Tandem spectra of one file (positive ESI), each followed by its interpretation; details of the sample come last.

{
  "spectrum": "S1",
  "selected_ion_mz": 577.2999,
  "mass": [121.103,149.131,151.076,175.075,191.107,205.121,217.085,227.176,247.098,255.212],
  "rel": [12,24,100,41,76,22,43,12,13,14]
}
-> Tentative composition C31H45O10+. tR 364 s.

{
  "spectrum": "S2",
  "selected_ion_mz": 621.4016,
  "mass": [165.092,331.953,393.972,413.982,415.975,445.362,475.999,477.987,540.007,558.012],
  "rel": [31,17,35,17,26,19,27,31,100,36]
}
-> Tentative composition C35H57O9+. A better scan would help confirm this. Some main peaks are unassigned, so the spectrum may be mixed. tR 367 s.

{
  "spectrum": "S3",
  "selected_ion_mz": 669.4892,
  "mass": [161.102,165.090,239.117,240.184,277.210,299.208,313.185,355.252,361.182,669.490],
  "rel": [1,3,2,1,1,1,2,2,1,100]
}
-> Tentative composition C36H70NaO9+. Another ion of the same compound would help confirm this. tR 369 s.

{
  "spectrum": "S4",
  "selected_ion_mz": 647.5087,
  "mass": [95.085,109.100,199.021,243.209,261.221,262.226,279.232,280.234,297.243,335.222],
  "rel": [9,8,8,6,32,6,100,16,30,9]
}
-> Tentative composition C36H71O9+. tR 370 s.

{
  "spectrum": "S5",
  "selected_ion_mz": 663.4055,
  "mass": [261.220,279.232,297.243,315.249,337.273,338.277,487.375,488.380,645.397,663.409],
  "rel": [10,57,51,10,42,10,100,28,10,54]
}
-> Tentative composition C35H60NaO10+. A better scan would help confirm this. tR 371 s.

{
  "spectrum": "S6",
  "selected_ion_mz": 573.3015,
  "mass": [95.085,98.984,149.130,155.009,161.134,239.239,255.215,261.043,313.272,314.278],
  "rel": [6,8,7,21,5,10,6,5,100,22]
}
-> Tentatively the lipid LPI 16:0 (C25H49O12P, [M+H]+). A better scan would help confirm this. tR 372 s.

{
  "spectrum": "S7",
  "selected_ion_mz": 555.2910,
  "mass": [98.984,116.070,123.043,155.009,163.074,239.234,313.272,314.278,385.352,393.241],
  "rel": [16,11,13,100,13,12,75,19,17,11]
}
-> Tentative composition C25H48O11P+. Another ion of the same compound would help confirm this. tR 373 s.

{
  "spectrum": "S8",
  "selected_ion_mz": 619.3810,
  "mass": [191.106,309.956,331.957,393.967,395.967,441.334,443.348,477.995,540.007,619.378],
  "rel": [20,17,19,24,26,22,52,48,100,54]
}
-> Tentative composition C33H56NaO9+. Some main peaks are unassigned, so the spectrum may be mixed. tR 374 s.

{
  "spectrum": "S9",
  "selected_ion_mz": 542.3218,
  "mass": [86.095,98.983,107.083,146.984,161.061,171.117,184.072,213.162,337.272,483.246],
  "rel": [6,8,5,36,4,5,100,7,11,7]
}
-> Peaks explained: 483.246 C23H41NaO7P+, 171.117 C13H15+, 146.984 C4H4O4P+, 86.095 C5H12N+. Tentative composition C26H50NNaO7P+. tR 383 s.

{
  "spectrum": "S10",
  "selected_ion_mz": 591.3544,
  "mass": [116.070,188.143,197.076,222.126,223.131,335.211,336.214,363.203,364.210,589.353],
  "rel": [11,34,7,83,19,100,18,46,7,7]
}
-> Tentative composition C34H47N4O5+. tR 385 s.

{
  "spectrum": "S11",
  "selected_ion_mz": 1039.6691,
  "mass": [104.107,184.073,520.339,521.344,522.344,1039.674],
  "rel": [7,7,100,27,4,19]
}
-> Composition C52H101N2O14P2+; not identified further. Another ion of the same compound would help confirm this. Some main peaks are unassigned, so the spectrum may be mixed. tR 387 s.

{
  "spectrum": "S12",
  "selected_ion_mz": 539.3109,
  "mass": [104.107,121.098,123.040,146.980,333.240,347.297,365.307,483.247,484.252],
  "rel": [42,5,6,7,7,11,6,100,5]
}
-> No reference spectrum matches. No formula scored well. Mass differences fit C4H8 to 483.247. Low-mass fragments fit 104.107 C5H14NO+. Often a marker: 104.107 (choline); isomers are possible. tR 389 s.

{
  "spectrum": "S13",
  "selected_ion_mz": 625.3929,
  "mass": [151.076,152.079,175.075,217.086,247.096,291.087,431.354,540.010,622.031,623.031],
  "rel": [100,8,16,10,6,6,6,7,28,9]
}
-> Likely formula C34H56O10 ([M+H]+, ion C34H57O10+). tR 390 s.

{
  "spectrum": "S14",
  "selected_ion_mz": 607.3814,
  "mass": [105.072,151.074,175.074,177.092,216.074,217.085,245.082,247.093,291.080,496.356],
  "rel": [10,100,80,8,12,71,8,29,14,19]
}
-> Tentative composition C34H55O9+. A better scan would help confirm this. tR 392 s.

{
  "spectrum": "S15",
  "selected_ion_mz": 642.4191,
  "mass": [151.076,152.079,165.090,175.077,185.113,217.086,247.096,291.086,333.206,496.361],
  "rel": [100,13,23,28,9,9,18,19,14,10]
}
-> Tentative composition C34H60NO10+. A better scan would help confirm this. tR 392 s.

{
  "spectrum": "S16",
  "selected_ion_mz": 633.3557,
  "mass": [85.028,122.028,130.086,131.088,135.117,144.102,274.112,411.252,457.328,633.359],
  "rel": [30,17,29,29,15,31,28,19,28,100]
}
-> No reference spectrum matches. No formula scored well. Low-mass fragments fit 135.117 C10H15+, 85.028 C4H5O2+. tR 393 s.

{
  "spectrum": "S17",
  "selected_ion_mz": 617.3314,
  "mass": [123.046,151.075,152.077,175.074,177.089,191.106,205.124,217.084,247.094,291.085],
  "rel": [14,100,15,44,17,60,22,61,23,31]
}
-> Tentative composition C34H49O10+. Another ion of the same compound would help confirm this. tR 398 s.

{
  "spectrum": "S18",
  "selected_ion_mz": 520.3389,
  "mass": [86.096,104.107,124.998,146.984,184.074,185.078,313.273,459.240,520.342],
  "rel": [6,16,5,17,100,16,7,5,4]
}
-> Tentatively the lipid LPC 18:2 (C26H50NO7P, [M+H]+). tR 398 s.

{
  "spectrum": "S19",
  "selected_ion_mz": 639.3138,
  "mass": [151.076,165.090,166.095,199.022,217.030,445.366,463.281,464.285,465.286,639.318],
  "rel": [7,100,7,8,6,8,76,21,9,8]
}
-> Fragment formulas: 165.090 C10H13O2+, 151.076 C9H11O2+. Tentative composition C34H48NaO10+. tR 398 s.

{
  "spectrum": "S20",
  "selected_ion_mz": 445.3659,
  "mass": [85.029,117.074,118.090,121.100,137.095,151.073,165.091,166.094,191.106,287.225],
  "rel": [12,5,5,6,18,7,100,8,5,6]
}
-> Likely formula C29H48O3 ([M+H]+, ion C29H49O3+). tR 402 s.

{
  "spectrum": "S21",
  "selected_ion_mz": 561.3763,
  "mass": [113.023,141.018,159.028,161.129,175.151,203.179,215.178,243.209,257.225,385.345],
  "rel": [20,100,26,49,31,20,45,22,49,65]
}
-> Tentative composition C33H53O7+. tR 403 s.

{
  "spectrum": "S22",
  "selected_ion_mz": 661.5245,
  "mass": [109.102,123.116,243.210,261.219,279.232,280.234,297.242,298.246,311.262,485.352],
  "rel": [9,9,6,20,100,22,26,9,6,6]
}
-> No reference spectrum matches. No formula scored well. Low-mass fragments fit 109.102 C8H13+. tR 406 s.

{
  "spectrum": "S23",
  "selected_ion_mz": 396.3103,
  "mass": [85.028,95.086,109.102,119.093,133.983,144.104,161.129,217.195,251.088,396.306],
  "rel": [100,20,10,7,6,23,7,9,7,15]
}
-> Composition C23H42NO4+; not identified further. A better scan would help confirm this. tR 415 s.

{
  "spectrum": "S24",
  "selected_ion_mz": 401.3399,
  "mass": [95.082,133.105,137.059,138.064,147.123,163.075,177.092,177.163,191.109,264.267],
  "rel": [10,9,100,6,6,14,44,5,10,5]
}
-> Tentative composition C27H45O2+. A better scan would help confirm this. tR 431 s.
Possible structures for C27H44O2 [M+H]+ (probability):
2,8-dimethyl-2-(4,8,12-trimethyltridecyl)chromen-6-ol, Cc1cc(O)cc2c1OC(C)(CCCC(C)CCCC(C)CCCC(C)C)C=C2, p=11%
CC(=CCCC1(C)CCc2cc(O)cc(C)c2O1)CCCC(C)CCCC(C)C, p=4%
CC(=CCCC(C)CCCC1(C)CCc2cc(O)cc(C)c2O1)CCCC(C)C, p=3%
CC(C)=CCCC(C)CCCC(C)CCCC1(C)CCc2cc(O)cc(C)c2O1, p=3%
other, p=79%

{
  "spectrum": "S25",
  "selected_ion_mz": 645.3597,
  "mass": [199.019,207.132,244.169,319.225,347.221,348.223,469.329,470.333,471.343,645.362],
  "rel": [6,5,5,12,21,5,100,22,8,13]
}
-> Likely formula C34H54O10 ([M+Na]+, ion C34H54NaO10+). A better scan would help confirm this. tR 433 s.

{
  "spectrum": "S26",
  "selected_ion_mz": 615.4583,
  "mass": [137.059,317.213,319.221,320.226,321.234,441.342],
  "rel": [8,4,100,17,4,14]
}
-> Tentative composition C36H64NaO6+. A better scan would help confirm this. tR 438 s.

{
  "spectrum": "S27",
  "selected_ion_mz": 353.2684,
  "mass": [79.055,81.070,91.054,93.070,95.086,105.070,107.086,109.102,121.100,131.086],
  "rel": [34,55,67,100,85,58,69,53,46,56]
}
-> Likely the lipid MG 18:3 (C21H36O4, [M+H]+). tR 439 s.

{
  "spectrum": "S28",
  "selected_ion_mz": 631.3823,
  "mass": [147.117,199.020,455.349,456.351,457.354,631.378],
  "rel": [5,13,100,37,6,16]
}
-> Likely formula C34H56O9 ([M+Na]+, ion C34H56NaO9+). tR 440 s.

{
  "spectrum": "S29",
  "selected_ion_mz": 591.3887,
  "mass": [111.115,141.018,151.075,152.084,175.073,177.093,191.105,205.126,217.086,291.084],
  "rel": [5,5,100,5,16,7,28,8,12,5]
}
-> Tentative composition C34H55O8+. A better scan would help confirm this. tR 442 s.

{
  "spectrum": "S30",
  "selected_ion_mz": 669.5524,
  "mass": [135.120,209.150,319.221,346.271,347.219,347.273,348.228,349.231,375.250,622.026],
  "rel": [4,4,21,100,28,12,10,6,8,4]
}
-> Tentative composition C40H74N2NaO4+. Another ion of the same compound would help confirm this. tR 444 s.

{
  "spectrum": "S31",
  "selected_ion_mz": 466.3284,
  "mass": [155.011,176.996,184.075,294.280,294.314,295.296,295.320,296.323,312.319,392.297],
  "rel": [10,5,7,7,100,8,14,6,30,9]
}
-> Tentatively the lipid LPE O-18:1 (C23H48NO6P, [M+H]+). A better scan would help confirm this. tR 445 s.

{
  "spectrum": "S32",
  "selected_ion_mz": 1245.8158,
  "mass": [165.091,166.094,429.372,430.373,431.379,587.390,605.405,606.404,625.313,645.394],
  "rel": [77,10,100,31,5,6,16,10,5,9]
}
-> Likely formula C35H58O9 ([2M+H]+, ion C70H117O18+). Another ion of the same compound would help confirm this. tR 451 s.

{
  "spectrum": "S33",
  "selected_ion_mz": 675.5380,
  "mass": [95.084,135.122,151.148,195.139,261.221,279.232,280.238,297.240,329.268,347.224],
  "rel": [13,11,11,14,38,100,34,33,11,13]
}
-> Tentatively the lipid PE-Cer 35:1;O2 (C37H75N2O6P, [M+H]+). A better scan would help confirm this. tR 451 s.

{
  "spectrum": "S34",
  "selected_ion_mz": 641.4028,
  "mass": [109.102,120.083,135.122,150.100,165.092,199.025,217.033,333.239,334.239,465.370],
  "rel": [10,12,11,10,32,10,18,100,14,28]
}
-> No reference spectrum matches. No formula scored well. Mass differences fit C6H8O6 to 465.370. Low-mass fragments fit 165.092 C10H13O2+, 109.102 C8H13+. tR 461 s.

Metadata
Source: Mus musculus
Mass spectrometer: maXis
Preparation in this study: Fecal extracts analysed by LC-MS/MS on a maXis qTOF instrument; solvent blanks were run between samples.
Method: maXis qTOF, LC-MS/MS
Material: feces
Time: week 1
Treatment: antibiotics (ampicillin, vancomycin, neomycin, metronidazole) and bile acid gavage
Dataset: Antibiotic Mice Gavage Fecal Longitudinal Study
Repository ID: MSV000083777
